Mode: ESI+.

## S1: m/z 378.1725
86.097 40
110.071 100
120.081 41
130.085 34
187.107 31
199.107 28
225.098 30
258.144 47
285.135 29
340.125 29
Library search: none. Formula: undetermined. Fragments with one fitting formula: 120.081 C8H10N+, 110.071 C5H8N3+, 86.097 C5H12N+. Often a marker: 120.081 (phenylalanine immonium), 110.071 (histidine immonium), 86.097 (leucine or isoleucine immonium); isomers are possible. Eluted at 173 s.

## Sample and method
Organism: Mus musculus
Acquired on: impact
This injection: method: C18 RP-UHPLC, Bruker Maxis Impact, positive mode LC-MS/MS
Keywords: GNPS, Metabolomics, mus musculus
